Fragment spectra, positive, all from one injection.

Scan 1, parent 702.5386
83.0853=3  85.1013=19 [C6H13+]  87.0441=9 [C4H7O2+]  89.0597=100 [C4H9O2+]  97.1010=3  117.0909=5 [C6H13O2+]  133.0857=42  177.1120=12 [C8H17O4+]  685.5073=3  702.5320=4 [precursor]
Interpretation: Ion C35H76NO12+, likely [M+NH4]+ of C35H72O12; structure open. Class: Organooxygen compounds. RT 6.7 min.
Candidates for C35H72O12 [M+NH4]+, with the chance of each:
  CCCCCCCCCCCCCOCCOCCOCCOCCOCCOCCOCCOCCOCCOCCOCCO (47%)
  CC(C)CCCCCCCCCCOCCOCCOCCOCCOCCOCCOCCOCCOCCOCCOCCO (4%)
  none of these (49%)

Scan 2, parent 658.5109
85.1012=17 [C6H13+]  87.0441=8 [C4H7O2+]  89.0597=100 [C4H9O2+]  117.0911=5 [C6H13O2+]  133.0858=48  177.1118=15 [C8H17O4+]  271.2619=4  315.2893=3  459.2810=3  641.4816=7 [C33H69O11+]  658.5104=3 [precursor]
Interpretation: [M+NH4]+ of C33H68O11; a weak lead is C13-Alcohol-10-ethoxylate, CCCCCCCCCCCCCOCCOCCOCCOCCOCCOCCOCCOCCOCCOCCO or something close to it. Class: Organooxygen compounds. RT 6.7 min.
Candidates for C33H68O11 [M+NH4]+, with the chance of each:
  C13-Alcohol-10-ethoxylate, CCCCCCCCCCCCCOCCOCCOCCOCCOCCOCCOCCOCCOCCOCCO (41%)
  CC(C)CCCCCCCCCCOCCOCCOCCOCCOCCOCCOCCOCCOCCOCCO (5%)
  none of these (54%)

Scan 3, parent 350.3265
85.1011=23 [C6H13+]  89.0597=100  104.9540=4  133.0856=15  151.0963=69 [C6H15O4+]  333.2998=18 [C19H41O4+]
Interpretation: [M+NH4]+ of C19H40O4; a weak lead is 2-[2-(2-tridecoxyethoxy)ethoxy]ethanol, CCCCCCCCCCCCCOCCOCCOCCO or something close to it. Class: Organooxygen compounds. RT 6.8 min.
Candidates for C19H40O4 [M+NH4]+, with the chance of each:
  2-[2-(2-tridecoxyethoxy)ethoxy]ethanol, CCCCCCCCCCCCCOCCOCCOCCO (57%)
  none of these (43%)

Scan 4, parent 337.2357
79.0545=9 [C6H7+]  81.0699=20 [C6H9+]  83.0857=12 [C6H11+]  93.0698=15 [C7H9+]  95.0855=17 [C7H11+]  97.1011=14 [C7H13+]  99.0804=12 [C6H11O+]  107.0854=18 [C8H11+]  109.1012=20 [C8H13+]  121.1010=11  125.0961=14  165.0907=37 [C10H13O2+]  193.1222=100 [C12H17O2+]  245.1899=10 [C17H25O+]  273.1848=11 [C18H25O2+]  291.1950=66 [C18H27O3+]  291.2678=9  337.2350=15 [precursor]
Interpretation: A weak lead: FA 18:4;O2 ethyl ester, C20H32O4, [M+H]+. RT 6.8 min.

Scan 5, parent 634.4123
83.0856=49 [C6H11+]  97.1012=61 [C7H13+]  107.0857=39 [C8H11+]  111.0803=25 [C7H11O+]  125.0960=100  135.0803=31  139.0754=32 [C8H11O2+]  153.0908=37 [C9H13O2+]  157.0855=41 [C8H13O3+]  175.0965=21 [C8H15O4+]  189.1117=45 [C9H17O4+]  203.1279=29 [C10H19O4+]  213.1121=25 [C11H17O4+]  217.1432=66 [C11H21O4+]  227.1275=71 [C12H19O4+]  259.1526=30 [C13H23O5+]  273.1678=32  599.3781=74 [C32H55O10+]
Interpretation: Ion C32H60NO11+, likely [M+NH4]+ of C32H56O11; structure open. RT 6.8 min.

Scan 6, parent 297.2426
79.0543=22 [C6H7+]  81.0700=46 [C6H9+]  83.0858=19 [C6H11+]  85.1011=16 [C6H13+]  93.0699=54 [C7H9+]  95.0855=40 [C7H11+]  97.0649=15 [C6H9O+]  107.0855=42 [C8H11+]  109.1011=31 [C8H13+]  121.1011=100  123.1166=20 [C9H15+]  135.1167=60 [C10H15+]  149.1324=17 [C11H17+]  205.1951=71 [C15H25+]  215.1796=39 [C16H23+]  233.1901=21 [C16H25O+]  251.2004=17 [C16H27O2+]  256.2629=16
Interpretation: Ion C18H33O3+, likely [M+H]+ of C18H32O3; structure open. RT 7.1 min.

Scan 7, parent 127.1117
81.0700=6 [C6H9+]  83.0492=5 [C5H7O+]  85.0284=3  109.1011=7 [C8H13+]  116.9717=4  127.1116=100 [precursor]
Interpretation: Ion C8H15O+, likely [M+H]+ of C8H14O; structure open. RT 7.3 min.
Candidates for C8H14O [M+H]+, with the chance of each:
  (5-methylcyclohex-3-en-1-yl)methanol, CC1C=CCC(CO)C1 (10%)
  2,4-dimethylcyclohex-2-en-1-ol, CC1=CC(C)CCC1O (6%)
  1,3-dimethylcyclohex-3-en-1-ol, CC1=CCCC(C)(O)C1 (5%)
  none of these (79%)

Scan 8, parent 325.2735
79.0543=19 [C6H7+]  81.0700=100 [C6H9+]  83.0856=12 [C6H11+]  85.1013=11 [C6H13+]  93.0699=20 [C7H9+]  95.0854=100 [C7H11+]  97.0646=13 [C6H9O+]  99.0802=20 [C6H11O+]  107.0854=19 [C8H11+]  109.1010=54 [C8H13+]  121.1011=21  123.1165=13 [C9H15+]  135.1166=19 [C10H15+]  137.1324=13 [C10H17+]  147.1166=20 [C11H15+]  261.2215=11 [C18H29O+]  279.2317=38 [C18H31O2+]  307.2637=15 [C20H35O2+]
Interpretation: Ion C20H37O3+, likely [M+H]+ of C20H36O3; structure open. Class: Fatty Acyls. RT 7.4 min.

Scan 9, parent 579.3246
145.0045=8 [C5H6O3P+]  152.9948=17 [C3H6O5P+]  162.9791=18 [C4H4O5P+]  180.9894=70 [C4H6O6P+]  191.0104=6 [C6H8O5P+]  207.0051=6 [C6H8O6P+]  216.9901=10 [C7H6O6P+]  219.0052=14 [C7H8O6P+]  235.0000=62 [C7H8O7P+]  237.0522=8 [C8H14O6P+]  244.9845=23 [C8H6O7P+]  262.9948=100 [C8H8O8P+]  275.0663=4 [C11H16O6P+]  293.1153=5 [C12H22O6P+]  319.0568=18  375.1203=11  393.1308=8 [C16H26O9P+]  449.1918=14 [C20H34O9P+]
Interpretation: Ion C28H52O10P+, likely [M+H]+ of C28H51O10P; structure open. RT 7.4 min.
Candidates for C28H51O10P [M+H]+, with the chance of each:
  CCCCOC(=O)CC(C(=O)OCCCC)P(=O)(OCCCC)C(CC(=O)OCCCC)C(=O)OCCCC (in silico) (18%)
  none of these (82%)

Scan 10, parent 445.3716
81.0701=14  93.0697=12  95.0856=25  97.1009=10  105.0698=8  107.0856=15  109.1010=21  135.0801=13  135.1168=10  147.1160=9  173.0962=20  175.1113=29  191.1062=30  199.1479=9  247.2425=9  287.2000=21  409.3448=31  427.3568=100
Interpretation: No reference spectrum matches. No confident formula. By mass alone: 147.1160 C11H15+, 135.1168 C10H15+, 109.1010 C8H13+, 107.0856 C8H11+, 105.0698 C8H9+, 97.1009 C7H13+, 95.0856 C7H11+, 93.0697 C7H9+, 81.0701 C6H9+. RT 7.5 min.

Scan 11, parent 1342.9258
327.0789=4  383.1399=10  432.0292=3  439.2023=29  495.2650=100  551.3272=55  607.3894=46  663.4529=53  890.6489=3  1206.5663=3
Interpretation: Tentative composition C84H130NO8P2+. This ion alone may not settle the call. Much of the strong signal is not assigned to this ion. RT 8.6 min.

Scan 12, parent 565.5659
281.2946=26 [C18H37N2+]  282.2787=100 [C18H36NO+]  299.3054=12 [C18H39N2O+]  309.3259=24 [C20H41N2+]  310.3099=100 [C20H40NO+]  327.3371=13 [C20H43N2O+]  565.5638=13 [precursor]
Interpretation: Likely N-[2-(hexadecanoylamino)ethyl]octadecanamide, CCCCCCCCCCCCCCCCCC(=O)NCCNC(=O)CCCCCCCCCCCCCCC or a close isomer (C36H72N2O2, [M+H]+). Class: Fatty Acyls. RT 8.7 min.
Candidates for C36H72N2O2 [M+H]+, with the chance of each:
  N-[2-(hexadecanoylamino)ethyl]octadecanamide, CCCCCCCCCCCCCCCCCC(=O)NCCNC(=O)CCCCCCCCCCCCCCC (73%)
  none of these (27%)

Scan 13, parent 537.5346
281.2947=26 [C18H37N2+]  282.2788=100 [C18H36NO+]  299.3046=11 [C18H39N2O+]  537.5347=5 [precursor]
Interpretation: Likely N-[2-(hexadecanoylamino)ethyl]hexadecanamide, CCCCCCCCCCCCCCCC(=O)NCCNC(=O)CCCCCCCCCCCCCCC or a close isomer (C34H68N2O2, [M+H]+). Class: Fatty Acyls. RT 8.7 min.
Candidates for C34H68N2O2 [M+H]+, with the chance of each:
  N-[2-(hexadecanoylamino)ethyl]hexadecanamide, CCCCCCCCCCCCCCCC(=O)NCCNC(=O)CCCCCCCCCCCCCCC (73%)
  2-hexyl-N-[2-(2-hexyldecanoylamino)ethyl]decanamide, CCCCCCCCC(CCCCCC)C(=O)NCCNC(=O)C(CCCCCC)CCCCCCCC (4%)
  none of these (23%)

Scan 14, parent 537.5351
281.2948=31 [C18H37N2+]  282.2789=100 [C18H36NO+]  299.3054=23 [C18H39N2O+]  537.5357=10 [precursor]
Interpretation: Likely N-[2-(hexadecanoylamino)ethyl]hexadecanamide, CCCCCCCCCCCCCCCC(=O)NCCNC(=O)CCCCCCCCCCCCCCC or a close isomer (C34H68N2O2, [M+H]+). Class: Fatty Acyls. RT 8.9 min.
Candidates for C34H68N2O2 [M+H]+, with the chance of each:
  N-[2-(hexadecanoylamino)ethyl]hexadecanamide, CCCCCCCCCCCCCCCC(=O)NCCNC(=O)CCCCCCCCCCCCCCC (73%)
  2-hexyl-N-[2-(2-hexyldecanoylamino)ethyl]decanamide, CCCCCCCCC(CCCCCC)C(=O)NCCNC(=O)C(CCCCCC)CCCCCCCC (4%)
  none of these (23%)

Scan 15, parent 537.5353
281.2947=25 [C18H37N2+]  282.2788=100 [C18H36NO+]  299.3062=13 [C18H39N2O+]  537.5348=6 [precursor]
Interpretation: Likely N-[2-(hexadecanoylamino)ethyl]hexadecanamide, CCCCCCCCCCCCCCCC(=O)NCCNC(=O)CCCCCCCCCCCCCCC or a close isomer (C34H68N2O2, [M+H]+). Class: Fatty Acyls. RT 9.0 min.
Candidates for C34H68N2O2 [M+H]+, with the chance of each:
  N-[2-(hexadecanoylamino)ethyl]hexadecanamide, CCCCCCCCCCCCCCCC(=O)NCCNC(=O)CCCCCCCCCCCCCCC (73%)
  2-hexyl-N-[2-(2-hexyldecanoylamino)ethyl]decanamide, CCCCCCCCC(CCCCCC)C(=O)NCCNC(=O)C(CCCCCC)CCCCCCCC (4%)
  none of these (23%)

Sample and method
Species named by the depositors: Homo sapiens
MS platform: Q Exactive
Extract: ethanol
Material: surface swab
Setting: house
Dataset: Homechem LCMS data
Repository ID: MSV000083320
